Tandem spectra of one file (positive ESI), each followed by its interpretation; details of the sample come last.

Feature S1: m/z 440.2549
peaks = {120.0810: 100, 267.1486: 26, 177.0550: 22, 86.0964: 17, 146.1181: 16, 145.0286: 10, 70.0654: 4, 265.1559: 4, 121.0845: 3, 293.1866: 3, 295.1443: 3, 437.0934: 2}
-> Formula candidates: C25H34N3O4+ (93% of fragment height). The first would be C25H33N3O4 as [M+H]+. Under C25H34N3O4+: assigned ions: 267.1486 C17H19N2O+, 177.0550 C10H9O3+, 146.1181 C7H16NO2+, 145.0286 C9H5O2+, 120.0810 C8H10N+, 86.0964 C5H12N+, 70.0654 C4H8N+. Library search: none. Observed at 4.2 min.

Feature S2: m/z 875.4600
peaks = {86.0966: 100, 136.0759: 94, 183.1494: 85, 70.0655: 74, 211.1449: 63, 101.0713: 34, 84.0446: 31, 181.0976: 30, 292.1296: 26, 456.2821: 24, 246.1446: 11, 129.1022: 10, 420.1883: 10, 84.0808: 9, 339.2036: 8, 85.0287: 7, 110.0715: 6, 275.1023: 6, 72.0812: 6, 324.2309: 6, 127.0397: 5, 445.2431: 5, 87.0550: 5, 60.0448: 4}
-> By mass alone: 136.0759 C8H10NO+, 129.1022 C6H13N2O+, 127.0397 C6H7O3+, 110.0715 C5H8N3+, 101.0713 C4H9N2O+, 86.0966 C5H12N+, 85.0287 C4H5O2+, 84.0808 C5H10N+, 84.0446 C4H6NO+, 72.0812 C4H10N+, 70.0655 C4H8N+. Possible markers: 136.0759 (tyrosine immonium), 86.0966 (leucine or isoleucine immonium), 84.0446 (glutamate or glutamine fragment). No confident formula. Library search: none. Observed at 2.7 min.

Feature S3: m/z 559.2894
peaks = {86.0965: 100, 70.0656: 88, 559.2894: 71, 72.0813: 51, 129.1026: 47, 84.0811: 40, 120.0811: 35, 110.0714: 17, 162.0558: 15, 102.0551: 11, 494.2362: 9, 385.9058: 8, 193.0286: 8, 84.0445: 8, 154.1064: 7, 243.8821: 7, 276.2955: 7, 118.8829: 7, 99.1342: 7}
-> Ion C30H40N4NaO5+, likely [M+Na]+ of C30H40N4O5; structure open. Another ion of the same compound would help confirm this. (p = 0.86). Observed at 4.1 min.
Peaks:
  70.0656: C4H8N+
  72.0813: C4H10N+
  84.0445: C4H6NO+
  84.0811: C5H10N+
  86.0965: C5H12N+
  102.0551: C4H8NO2+
  110.0714: C5H8N3+
  120.0811: C8H10N+
  129.1026: C6H13N2O+
  162.0558: C9H8NO2+
  559.2894: C30H40N4NaO5+ (precursor)

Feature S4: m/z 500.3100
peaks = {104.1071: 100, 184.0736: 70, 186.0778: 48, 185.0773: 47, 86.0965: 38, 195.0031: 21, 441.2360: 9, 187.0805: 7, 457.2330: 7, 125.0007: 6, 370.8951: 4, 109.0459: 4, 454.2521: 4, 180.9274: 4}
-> By mass alone: 104.1071 C5H14NO+, 86.0965 C5H12N+. Possible markers: 104.1071 (choline). No confident formula. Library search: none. Observed at 6.1 min.

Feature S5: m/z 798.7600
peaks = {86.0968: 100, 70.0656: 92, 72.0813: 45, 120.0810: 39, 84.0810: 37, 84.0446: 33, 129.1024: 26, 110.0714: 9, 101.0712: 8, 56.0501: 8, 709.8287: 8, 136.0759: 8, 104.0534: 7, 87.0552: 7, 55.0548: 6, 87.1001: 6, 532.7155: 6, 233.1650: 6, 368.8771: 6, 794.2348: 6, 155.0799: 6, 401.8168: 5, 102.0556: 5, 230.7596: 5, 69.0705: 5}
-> By mass alone: 136.0759 C8H10NO+, 129.1024 C6H13N2O+, 120.0810 C8H10N+, 110.0714 C5H8N3+, 102.0556 C4H8NO2+, 101.0712 C4H9N2O+, 87.0552 C3H7N2O+, 86.0968 C5H12N+, 84.0810 C5H10N+, 84.0446 C4H6NO+, 72.0813 C4H10N+, 70.0656 C4H8N+, 56.0501 C3H6N+, 55.0548 C4H7+. Possible markers: 120.0810 (phenylalanine immonium), 86.0968 (leucine or isoleucine immonium), 84.0810 (lysine or pipecolate immonium). No confident formula. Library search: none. Observed at 4.6 min.

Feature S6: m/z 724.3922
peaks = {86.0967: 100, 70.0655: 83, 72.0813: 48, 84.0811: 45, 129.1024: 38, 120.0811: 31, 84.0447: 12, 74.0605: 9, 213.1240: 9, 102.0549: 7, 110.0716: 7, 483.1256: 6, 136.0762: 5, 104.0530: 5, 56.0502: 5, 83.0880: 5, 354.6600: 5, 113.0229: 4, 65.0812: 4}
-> By mass alone: 136.0762 C8H10NO+, 129.1024 C6H13N2O+, 120.0811 C8H10N+, 110.0716 C5H8N3+, 102.0549 C4H8NO2+, 86.0967 C5H12N+, 84.0811 C5H10N+, 84.0447 C4H6NO+, 74.0605 C3H8NO+, 72.0813 C4H10N+, 70.0655 C4H8N+. Possible markers: 120.0811 (phenylalanine immonium), 86.0967 (leucine or isoleucine immonium), 84.0811 (lysine or pipecolate immonium). No confident formula. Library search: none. Observed at 4.5 min.

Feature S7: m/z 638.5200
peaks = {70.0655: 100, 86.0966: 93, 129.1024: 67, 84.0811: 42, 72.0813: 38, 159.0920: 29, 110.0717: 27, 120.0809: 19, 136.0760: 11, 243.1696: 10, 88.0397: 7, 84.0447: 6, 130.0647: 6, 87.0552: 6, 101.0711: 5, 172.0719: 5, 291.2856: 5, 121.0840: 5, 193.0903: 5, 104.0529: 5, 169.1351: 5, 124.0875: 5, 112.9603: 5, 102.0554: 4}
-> By mass alone: 172.0719 C6H10N3O3+, 159.0920 C10H11N2+, 136.0760 C8H10NO+, 130.0647 C9H8N+, 129.1024 C6H13N2O+, 120.0809 C8H10N+, 110.0717 C5H8N3+, 101.0711 C4H9N2O+, 88.0397 C3H6NO2+, 87.0552 C3H7N2O+, 86.0966 C5H12N+, 84.0811 C5H10N+, 84.0447 C4H6NO+, 72.0813 C4H10N+, 70.0655 C4H8N+. Possible markers: 159.0920 (tryptophan immonium), 120.0809 (phenylalanine immonium), 110.0717 (histidine immonium). No confident formula. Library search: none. Observed at 4.2 min.

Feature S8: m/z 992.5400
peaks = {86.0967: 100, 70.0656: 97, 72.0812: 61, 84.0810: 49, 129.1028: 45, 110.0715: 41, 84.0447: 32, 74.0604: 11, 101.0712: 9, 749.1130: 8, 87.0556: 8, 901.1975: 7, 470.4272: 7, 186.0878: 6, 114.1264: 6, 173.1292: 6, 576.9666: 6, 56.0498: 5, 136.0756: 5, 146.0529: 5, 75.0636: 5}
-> Best ion formula, uncertain: C52H83N2O12S2+. The selected precursor is its M+1 isotope peak. (p = 0.59). Observed at 3.7 min.

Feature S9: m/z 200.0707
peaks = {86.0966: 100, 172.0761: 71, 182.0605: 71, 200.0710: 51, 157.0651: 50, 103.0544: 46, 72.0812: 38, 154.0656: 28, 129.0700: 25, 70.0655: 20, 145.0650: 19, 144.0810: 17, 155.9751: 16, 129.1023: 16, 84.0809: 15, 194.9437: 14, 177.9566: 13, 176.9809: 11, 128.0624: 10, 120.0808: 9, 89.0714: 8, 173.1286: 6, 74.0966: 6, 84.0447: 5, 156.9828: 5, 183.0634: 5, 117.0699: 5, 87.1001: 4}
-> Composition C12H10NO2+; not identified further. (p = 0.99). Observed at 0.8 min.
Peaks:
  84.0447: C4H6NO+ loss of C8H4O
  103.0544: C8H7+ loss of C4H3NO2
  117.0699: C9H9+ loss of C3HNO2
  128.0624: C10H8+•
  129.0700: C10H9+ loss of C2HNO2
  144.0810: C10H10N+ loss of C2O2
  145.0650: C10H9O+ loss of C2HNO
  154.0656: C11H8N+ loss of CH2O2
  157.0651: C11H9O+ loss of HNCO
  172.0761: C11H10NO+ loss of CO
  182.0605: C12H8NO+ loss of H2O
  200.0710: C12H10NO2+ (precursor)
Ranked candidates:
  1-(2-phenylethenyl)pyrrole-2,5-dione, O=C1C=CC(=O)N1C=Cc1ccccc1 as [M+H]+ (0.39)
  1-(2-hydroxy-2-phenylethyl)pyrrole-2,5-dione, O=C1C=CC(=O)N1CC(O)c1ccccc1 as [M+H-H2O]+ (0.14)
  1-(7-bicyclo[4.2.0]octa-1,3,5-trienyl)pyrrole-2,5-dione, O=C1C=CC(=O)N1C1Cc2ccccc21 as [M+H]+ (0.05)
  none of these (0.42)

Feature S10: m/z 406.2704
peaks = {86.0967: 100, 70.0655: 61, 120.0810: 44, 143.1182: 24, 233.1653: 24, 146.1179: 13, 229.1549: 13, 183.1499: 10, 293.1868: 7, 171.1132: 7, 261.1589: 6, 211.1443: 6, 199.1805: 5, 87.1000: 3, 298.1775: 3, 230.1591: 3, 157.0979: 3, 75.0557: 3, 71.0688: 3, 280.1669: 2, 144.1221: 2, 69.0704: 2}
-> Formula candidates: C22H36N3O4+ (89% of fragment height). The first would be C22H35N3O4 as [M+H]+. Under C22H36N3O4+: fragment formulas: 293.1868 C16H25N2O3+, 233.1653 C14H21N2O+, 229.1549 C11H21N2O3+, 211.1443 C11H19N2O2+, 199.1805 C11H23N2O+, 183.1499 C10H19N2O+, 171.1132 C8H15N2O2+, 146.1179 C7H16NO2+, 143.1182 C7H15N2O+, 120.0810 C8H10N+, 86.0967 C5H12N+, 70.0655 C4H8N+. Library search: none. Observed at 3.9 min.

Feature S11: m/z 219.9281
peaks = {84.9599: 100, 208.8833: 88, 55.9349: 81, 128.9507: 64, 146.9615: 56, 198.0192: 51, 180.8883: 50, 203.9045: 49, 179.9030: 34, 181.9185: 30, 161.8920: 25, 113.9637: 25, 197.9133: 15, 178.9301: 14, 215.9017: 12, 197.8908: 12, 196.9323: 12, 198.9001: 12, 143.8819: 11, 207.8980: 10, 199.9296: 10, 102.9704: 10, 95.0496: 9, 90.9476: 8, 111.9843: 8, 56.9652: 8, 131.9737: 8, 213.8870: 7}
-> Likely inorganic or metal-containing ion. (p = 0.80). Observed at 12.0 min.

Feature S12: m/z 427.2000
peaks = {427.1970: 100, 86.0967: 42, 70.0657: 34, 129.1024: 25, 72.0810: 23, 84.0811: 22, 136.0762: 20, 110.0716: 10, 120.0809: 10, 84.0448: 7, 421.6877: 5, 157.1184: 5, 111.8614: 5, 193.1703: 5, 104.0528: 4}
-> By mass alone: 136.0762 C8H10NO+, 129.1024 C6H13N2O+, 120.0809 C8H10N+, 110.0716 C5H8N3+, 86.0967 C5H12N+, 84.0811 C5H10N+, 84.0448 C4H6NO+, 72.0810 C4H10N+, 70.0657 C4H8N+. Possible markers: 136.0762 (tyrosine immonium), 120.0809 (phenylalanine immonium), 110.0716 (histidine immonium). No confident formula. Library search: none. Observed at 1.9 min.

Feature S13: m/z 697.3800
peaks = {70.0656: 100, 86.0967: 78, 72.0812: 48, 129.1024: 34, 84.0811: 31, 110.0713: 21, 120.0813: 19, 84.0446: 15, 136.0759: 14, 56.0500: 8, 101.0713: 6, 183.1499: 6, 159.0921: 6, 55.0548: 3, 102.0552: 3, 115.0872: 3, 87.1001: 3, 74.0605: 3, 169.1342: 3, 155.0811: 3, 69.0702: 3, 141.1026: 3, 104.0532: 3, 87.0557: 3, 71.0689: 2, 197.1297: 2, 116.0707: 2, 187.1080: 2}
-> By mass alone: 159.0921 C10H11N2+, 136.0759 C8H10NO+, 129.1024 C6H13N2O+, 120.0813 C8H10N+, 110.0713 C5H8N3+, 101.0713 C4H9N2O+, 86.0967 C5H12N+, 84.0811 C5H10N+, 84.0446 C4H6NO+, 72.0812 C4H10N+, 70.0656 C4H8N+, 56.0500 C3H6N+. Possible markers: 120.0813 (phenylalanine immonium), 110.0713 (histidine immonium), 86.0967 (leucine or isoleucine immonium). No confident formula. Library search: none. Observed at 3.6 min.

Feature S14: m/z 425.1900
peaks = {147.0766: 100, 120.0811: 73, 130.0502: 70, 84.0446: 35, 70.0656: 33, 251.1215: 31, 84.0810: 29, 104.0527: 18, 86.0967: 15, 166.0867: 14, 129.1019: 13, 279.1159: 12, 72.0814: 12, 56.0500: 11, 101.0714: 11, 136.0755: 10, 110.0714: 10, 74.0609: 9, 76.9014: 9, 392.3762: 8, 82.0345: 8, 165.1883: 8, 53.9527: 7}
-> By mass alone: 166.0867 C9H12NO2+, 147.0766 C5H11N2O3+, 136.0755 C8H10NO+, 130.0502 C5H8NO3+, 120.0811 C8H10N+, 110.0714 C5H8N3+, 101.0714 C4H9N2O+, 86.0967 C5H12N+, 84.0810 C5H10N+, 84.0446 C4H6NO+, 72.0814 C4H10N+, 70.0656 C4H8N+, 56.0500 C3H6N+. Possible markers: 120.0811 (phenylalanine immonium), 86.0967 (leucine or isoleucine immonium), 84.0810 (lysine or pipecolate immonium). Formula candidates: C24H29N2O3S+ (87% of fragment height). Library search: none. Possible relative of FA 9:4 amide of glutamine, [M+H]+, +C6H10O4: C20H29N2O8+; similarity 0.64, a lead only. Observed at 1.7 min.

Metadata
Species: Mus musculus
MS platform: Q Exactive
Study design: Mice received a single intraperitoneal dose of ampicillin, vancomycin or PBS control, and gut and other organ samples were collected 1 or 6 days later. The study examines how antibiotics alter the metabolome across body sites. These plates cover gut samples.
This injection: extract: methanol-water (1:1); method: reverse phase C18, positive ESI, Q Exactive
Study: ABX 3D Mouse Plates 1-16
Keywords: 3DMouse
